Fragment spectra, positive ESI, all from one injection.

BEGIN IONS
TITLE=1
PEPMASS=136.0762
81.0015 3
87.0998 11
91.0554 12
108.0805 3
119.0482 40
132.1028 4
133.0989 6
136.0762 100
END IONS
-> The ion is C8H10NO+. This scan alone may not settle the call. Observed at 0.5 min.
Assigned peaks: 136.0762 = C8H10NO+ (precursor) | 119.0482 = C8H7O+ (loss of NH3) | 108.0805 = C7H10N+ (loss of CO)

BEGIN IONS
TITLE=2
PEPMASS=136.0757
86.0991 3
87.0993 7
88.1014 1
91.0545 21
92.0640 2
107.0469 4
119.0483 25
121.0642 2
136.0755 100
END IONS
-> The ion is C8H10NO+. This scan alone may not settle the call. Observed at 0.5 min.
Assigned peaks: 136.0755 = C8H10NO+ (precursor) | 119.0483 = C8H7O+ (loss of NH3) | 91.0545 = C7H7+ (loss of CH3NO)

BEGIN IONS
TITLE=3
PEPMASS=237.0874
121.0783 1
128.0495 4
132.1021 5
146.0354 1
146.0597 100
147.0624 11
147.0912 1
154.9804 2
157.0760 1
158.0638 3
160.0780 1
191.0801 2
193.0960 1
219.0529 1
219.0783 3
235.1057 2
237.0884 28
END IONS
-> The ion is C11H13N2O4+. This scan alone may not settle the call. Observed at 0.6 min.
Assigned peaks: 237.0884 = C11H13N2O4+ (precursor) | 146.0597 = C9H8NO+ (loss of C2H5NO3)

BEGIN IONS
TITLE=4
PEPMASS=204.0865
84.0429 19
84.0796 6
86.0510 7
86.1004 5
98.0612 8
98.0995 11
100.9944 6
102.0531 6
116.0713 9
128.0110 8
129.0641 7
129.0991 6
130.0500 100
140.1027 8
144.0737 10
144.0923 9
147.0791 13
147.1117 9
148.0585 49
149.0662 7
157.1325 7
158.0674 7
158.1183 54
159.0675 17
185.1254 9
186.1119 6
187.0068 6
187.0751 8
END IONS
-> Likely formula C8H13NO5 ([M+H]+, ion C8H14NO5+). Observed at 0.6 min.

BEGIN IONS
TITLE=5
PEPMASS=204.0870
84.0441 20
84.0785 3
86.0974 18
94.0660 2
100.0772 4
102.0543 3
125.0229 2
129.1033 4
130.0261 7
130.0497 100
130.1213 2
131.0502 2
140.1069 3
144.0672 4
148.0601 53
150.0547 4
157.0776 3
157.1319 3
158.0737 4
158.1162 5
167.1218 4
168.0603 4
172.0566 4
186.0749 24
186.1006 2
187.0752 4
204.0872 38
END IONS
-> Likely formula C8H13NO5 ([M+H]+, ion C8H14NO5+). Class: Carboxylic acids and derivatives. This scan alone may not settle the call. Observed at 0.7 min.
Assigned peaks: 204.0872 = C8H14NO5+ (precursor) | 150.0547 = C8H8NO2+ (loss of 3 H2O) | 148.0601 = C5H10NO4+ (loss of C3H4O) | 130.0497 = C5H8NO3+ (loss of C3H6O2) | 86.0974 = C5H12N+ (loss of C3H2O5) | 84.0441 = C4H6NO+ (loss of C4H8O4)
Candidates for C8H13NO5 [M+H]+, with the chance of each: 2-(propanoylamino)pentanedioic acid, CCC(=O)NC(CCC(=O)O)C(=O)O, p=12% | something else, p=88%

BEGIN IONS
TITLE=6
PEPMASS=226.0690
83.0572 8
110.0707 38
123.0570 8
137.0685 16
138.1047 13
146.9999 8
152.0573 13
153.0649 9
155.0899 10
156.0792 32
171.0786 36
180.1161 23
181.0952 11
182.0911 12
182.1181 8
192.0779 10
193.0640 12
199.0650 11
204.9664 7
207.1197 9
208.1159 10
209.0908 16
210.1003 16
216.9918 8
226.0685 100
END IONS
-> The ion is C8H13NNaO5+. This ion alone may not settle the call. Observed at 0.7 min.

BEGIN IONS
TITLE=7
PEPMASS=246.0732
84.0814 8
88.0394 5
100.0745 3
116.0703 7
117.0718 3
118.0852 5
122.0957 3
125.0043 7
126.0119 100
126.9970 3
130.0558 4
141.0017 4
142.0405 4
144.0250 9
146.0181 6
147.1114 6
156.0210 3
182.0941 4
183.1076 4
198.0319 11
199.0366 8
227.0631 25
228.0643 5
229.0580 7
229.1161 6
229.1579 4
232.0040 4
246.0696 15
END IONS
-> Low-mass fragments fit 116.0703 C5H10NO2+, 88.0394 C3H6NO2+. Observed at 0.7 min.

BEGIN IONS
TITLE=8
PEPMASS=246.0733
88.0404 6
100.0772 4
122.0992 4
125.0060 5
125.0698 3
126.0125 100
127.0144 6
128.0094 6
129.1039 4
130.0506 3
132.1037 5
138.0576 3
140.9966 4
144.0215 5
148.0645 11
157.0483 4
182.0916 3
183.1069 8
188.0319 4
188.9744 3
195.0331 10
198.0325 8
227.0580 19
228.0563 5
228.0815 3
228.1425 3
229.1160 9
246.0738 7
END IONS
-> Reads as iron adduct ion (FeC10H22OS+). Observed at 0.7 min.

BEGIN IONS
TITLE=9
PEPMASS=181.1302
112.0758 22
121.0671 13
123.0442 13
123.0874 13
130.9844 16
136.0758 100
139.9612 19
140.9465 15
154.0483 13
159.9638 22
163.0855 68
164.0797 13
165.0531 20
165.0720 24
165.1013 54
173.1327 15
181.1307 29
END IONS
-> Unassigned. Observed at 0.7 min.

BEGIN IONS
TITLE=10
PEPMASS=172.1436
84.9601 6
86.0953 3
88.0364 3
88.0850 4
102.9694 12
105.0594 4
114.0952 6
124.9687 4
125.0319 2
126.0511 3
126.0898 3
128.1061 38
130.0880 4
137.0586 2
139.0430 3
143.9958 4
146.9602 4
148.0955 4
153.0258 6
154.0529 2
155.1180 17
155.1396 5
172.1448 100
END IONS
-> Losses from the precursor: NH3 to 155.1180. Low-mass fragments fit 155.1180 C8H15N2O+. Observed at 0.7 min.

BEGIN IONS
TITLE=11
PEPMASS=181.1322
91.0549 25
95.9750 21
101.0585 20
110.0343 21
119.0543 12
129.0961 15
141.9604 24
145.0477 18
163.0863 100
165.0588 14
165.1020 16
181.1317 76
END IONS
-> Low-mass fragments fit 165.1020 C9H13N2O+. Observed at 0.7 min.

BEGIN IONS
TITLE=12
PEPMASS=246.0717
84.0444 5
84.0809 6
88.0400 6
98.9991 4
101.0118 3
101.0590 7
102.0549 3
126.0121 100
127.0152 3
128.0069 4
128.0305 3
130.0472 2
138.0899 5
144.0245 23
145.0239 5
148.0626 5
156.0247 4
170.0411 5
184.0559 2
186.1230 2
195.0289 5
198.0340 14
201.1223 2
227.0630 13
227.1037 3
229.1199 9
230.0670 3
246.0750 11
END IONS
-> Reads as iron adduct ion (FeC10H22OS+). Observed at 0.7 min.

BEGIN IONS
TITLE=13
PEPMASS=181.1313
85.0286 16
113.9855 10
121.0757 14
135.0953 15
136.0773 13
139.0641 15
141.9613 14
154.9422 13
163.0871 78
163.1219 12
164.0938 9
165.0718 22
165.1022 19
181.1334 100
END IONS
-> Low-mass fragments fit 121.0757 C7H9N2+. Observed at 0.7 min.

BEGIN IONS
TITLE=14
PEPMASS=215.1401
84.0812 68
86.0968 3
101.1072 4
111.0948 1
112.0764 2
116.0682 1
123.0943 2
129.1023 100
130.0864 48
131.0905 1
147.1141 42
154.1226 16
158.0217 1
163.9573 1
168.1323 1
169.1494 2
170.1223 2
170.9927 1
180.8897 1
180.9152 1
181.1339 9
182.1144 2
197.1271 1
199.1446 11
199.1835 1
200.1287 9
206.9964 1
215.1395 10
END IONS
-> Likely formula C10H18N2O3 ([M+H]+, ion C10H19N2O3+). Class: Carboxylic acids and derivatives. Observed at 0.8 min.
Assigned peaks: 215.1395 = C10H19N2O3+ (precursor) | 154.1226 = C9H16NO+ (loss of CH3NO2) | 130.0864 = C6H12NO2+ (loss of C4H7NO) | 129.1023 = C6H13N2O+ (loss of C4H6O2) | 101.1072 = C5H13N2+ (loss of C5H6O3) | 84.0812 = C5H10N+ (loss of C5H9NO3)

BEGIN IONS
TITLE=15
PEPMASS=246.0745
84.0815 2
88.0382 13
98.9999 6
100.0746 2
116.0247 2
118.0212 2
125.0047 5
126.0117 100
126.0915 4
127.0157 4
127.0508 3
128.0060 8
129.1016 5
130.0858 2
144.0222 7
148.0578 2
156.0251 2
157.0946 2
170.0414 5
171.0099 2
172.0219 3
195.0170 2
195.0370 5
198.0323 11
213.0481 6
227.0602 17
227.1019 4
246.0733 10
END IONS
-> Reads as iron adduct ion (FeC10H22OS+). Observed at 0.8 min.

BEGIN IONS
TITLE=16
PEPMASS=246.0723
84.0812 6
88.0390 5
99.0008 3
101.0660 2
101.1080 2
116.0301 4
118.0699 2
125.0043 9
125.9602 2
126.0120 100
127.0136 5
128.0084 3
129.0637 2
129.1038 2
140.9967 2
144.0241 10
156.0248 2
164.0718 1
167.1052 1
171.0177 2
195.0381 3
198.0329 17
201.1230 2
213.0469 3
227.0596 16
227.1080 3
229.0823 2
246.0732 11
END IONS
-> Reads as iron adduct ion (FeC10H22OS+). Observed at 0.8 min.

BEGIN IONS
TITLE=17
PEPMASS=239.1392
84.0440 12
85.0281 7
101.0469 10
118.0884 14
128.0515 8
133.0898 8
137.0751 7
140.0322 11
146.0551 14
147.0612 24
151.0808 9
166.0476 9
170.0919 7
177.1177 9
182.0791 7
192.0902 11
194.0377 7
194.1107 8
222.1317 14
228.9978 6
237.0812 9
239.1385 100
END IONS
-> Ion formula probably C12H19N2O3+. This ion alone may not settle the call. Observed at 0.8 min.

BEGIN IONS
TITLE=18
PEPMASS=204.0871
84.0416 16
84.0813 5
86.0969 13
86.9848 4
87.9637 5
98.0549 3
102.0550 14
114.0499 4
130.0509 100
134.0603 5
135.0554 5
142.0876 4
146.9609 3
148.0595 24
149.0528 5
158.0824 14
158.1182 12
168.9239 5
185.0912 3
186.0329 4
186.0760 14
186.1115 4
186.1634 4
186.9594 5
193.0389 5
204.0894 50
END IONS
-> Ion formula probably C8H14NO5+. This ion alone may not settle the call. Observed at 0.9 min.

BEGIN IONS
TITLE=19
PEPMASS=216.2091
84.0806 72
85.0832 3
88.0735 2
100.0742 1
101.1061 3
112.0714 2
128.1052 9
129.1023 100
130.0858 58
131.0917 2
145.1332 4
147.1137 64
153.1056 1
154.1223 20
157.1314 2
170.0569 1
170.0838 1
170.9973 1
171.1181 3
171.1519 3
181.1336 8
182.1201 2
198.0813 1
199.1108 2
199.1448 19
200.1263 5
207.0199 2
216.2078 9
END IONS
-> No annotation. Observed at 0.9 min.

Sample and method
Organism: Homo sapiens
Instrument: maXis impact HD
Preparation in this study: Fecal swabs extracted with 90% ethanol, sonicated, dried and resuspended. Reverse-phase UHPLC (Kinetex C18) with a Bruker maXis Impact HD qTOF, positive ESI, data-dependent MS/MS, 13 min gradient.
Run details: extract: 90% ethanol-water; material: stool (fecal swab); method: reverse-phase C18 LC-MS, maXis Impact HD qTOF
Title: American Gut Phase 1 - Metabolomics
Repository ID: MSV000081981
